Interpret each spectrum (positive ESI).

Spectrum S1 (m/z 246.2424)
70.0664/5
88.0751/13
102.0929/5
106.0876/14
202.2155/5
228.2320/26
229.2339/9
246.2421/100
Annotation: Ion formula C14H32NO2+; adduct and structure open. This scan alone may not settle the call. (p = 0.96). Elutes at 302 s.
Annotated peaks: m/z 228.2320 C14H30NO+ | m/z 246.2421 precursor

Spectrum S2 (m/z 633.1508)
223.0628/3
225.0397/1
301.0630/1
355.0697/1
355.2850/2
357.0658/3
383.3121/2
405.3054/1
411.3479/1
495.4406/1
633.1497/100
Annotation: Reads as siloxane background ion. This scan alone may not settle the call. (p = 0.93). Elutes at 570 s.

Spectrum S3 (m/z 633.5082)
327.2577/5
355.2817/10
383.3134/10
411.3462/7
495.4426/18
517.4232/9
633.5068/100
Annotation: C37H70NaO6+; most likely C37H70O6 as [M+Na]+. No structure assigned. This scan alone may not settle the call. (p = 0.91). Elutes at 581 s.
Annotated peaks: m/z 355.2817 C19H40NaO4+ | m/z 383.3134 C21H44NaO4+ | m/z 495.4426 C31H59O4+ | m/z 517.4232 C31H58NaO4+ | m/z 633.5068 precursor

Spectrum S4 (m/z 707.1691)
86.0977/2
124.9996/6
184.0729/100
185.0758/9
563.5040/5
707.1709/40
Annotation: Reads as siloxane background ion. This scan alone may not settle the call. (p = 0.93). Elutes at 601 s.

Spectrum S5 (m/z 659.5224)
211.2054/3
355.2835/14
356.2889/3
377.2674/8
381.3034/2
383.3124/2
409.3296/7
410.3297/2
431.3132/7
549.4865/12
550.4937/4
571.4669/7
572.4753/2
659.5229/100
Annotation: Ion formula probably C39H72NaO6+. Elutes at 630 s.
Annotated peaks: m/z 211.2054 C14H27O+ | m/z 383.3124 C21H44NaO4+ | m/z 431.3132 C25H44NaO4+ | m/z 659.5229 precursor

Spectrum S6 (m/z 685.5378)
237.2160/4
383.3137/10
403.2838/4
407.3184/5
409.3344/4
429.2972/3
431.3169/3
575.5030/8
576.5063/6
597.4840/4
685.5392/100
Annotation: Ion formula probably C41H74NaO6+. Elutes at 640 s.
Annotated peaks: m/z 383.3137 C21H44NaO4+ | m/z 429.2972 C25H42NaO4+ | m/z 431.3169 C27H43O4+ | m/z 597.4840 C37H66NaO4+ | m/z 685.5392 precursor

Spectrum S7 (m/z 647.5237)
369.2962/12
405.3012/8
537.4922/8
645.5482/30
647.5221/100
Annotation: Ion formula probably C38H72NaO6+. This scan alone may not settle the call. Elutes at 673 s.

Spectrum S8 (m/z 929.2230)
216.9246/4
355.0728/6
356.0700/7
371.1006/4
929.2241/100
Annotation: Reads as siloxane background ion. This scan alone may not settle the call. (p = 0.93). Elutes at 681 s.

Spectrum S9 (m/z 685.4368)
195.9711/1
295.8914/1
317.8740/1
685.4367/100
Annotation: Ion formula C42H63NaO4P+; adduct and structure open. This ion alone may not settle the call. Elutes at 704 s.

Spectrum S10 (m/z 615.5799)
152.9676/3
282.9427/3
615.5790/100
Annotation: Ion formula C38H76N2NaO2+; adduct and structure open. This ion alone may not settle the call. Elutes at 706 s.

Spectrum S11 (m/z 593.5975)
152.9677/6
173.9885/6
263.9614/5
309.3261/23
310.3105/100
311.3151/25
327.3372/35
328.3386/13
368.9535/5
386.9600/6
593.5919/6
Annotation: Likely CCCCCCCCCCCCCCCCCC(=O)NCCNC(=O)CCCCCCCCCCCCCCCCC or a close isomer (C38H76N2O2, [M+H]+). (p = 0.75). Elutes at 711 s.
Candidates for C38H76N2O2 [M+H]+, with the chance of each: 0.75 CCCCCCCCCCCCCCCCCC(=O)NCCNC(=O)CCCCCCCCCCCCCCCCC | 0.25 none of these
Annotated peaks: m/z 309.3261 C20H41N2+ | m/z 310.3105 C20H40NO+ | m/z 327.3372 C20H43N2O+ | m/z 593.5919 precursor

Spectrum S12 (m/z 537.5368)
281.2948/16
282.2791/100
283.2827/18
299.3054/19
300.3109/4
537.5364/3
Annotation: [M+H]+ of C34H68N2O2; a weak lead is N-[2-(hexadecanoylamino)ethyl]hexadecanamide, CCCCCCCCCCCCCCCC(=O)NCCNC(=O)CCCCCCCCCCCCCCC or something close to it. Likely class: Fatty Acyls. (p = 0.68). Elutes at 717 s.
Candidates for C34H68N2O2 [M+H]+, with the chance of each: 0.68 N-[2-(hexadecanoylamino)ethyl]hexadecanamide, CCCCCCCCCCCCCCCC(=O)NCCNC(=O)CCCCCCCCCCCCCCC | 0.32 none of these
Annotated peaks: m/z 281.2948 C18H37N2+ | m/z 282.2791 C18H36NO+ | m/z 299.3054 C18H39N2O+ | m/z 537.5364 precursor

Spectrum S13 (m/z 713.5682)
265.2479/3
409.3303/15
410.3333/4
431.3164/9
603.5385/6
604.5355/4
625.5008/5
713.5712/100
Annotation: C43H78NaO6+; most likely C43H78O6 as [M+Na]+. No structure assigned. This scan alone may not settle the call. (p = 0.92). Elutes at 746 s.
Annotated peaks: m/z 431.3164 C27H43O4+ | m/z 713.5712 precursor

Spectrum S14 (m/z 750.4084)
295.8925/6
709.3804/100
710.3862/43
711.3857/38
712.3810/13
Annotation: Formula candidates: C39H60NO13+, score 0.08. Elutes at 780 s.

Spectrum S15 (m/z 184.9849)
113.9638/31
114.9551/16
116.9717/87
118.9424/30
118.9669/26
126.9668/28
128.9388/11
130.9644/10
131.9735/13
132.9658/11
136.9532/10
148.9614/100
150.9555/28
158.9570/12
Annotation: Reads as inorganic or metal-containing ion. (p = 0.80). Elutes at 796 s.

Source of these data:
Acquired on: maXis
Study design: Metabolite profiling of commercial and homemade yogurts, milk with yogurt culture, and organic milk from a food metabolomics class project. Samples differ by product type and brand, with a few runs of solvent blanks and standards.
Method: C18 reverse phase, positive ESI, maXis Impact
Run type: blank
Title: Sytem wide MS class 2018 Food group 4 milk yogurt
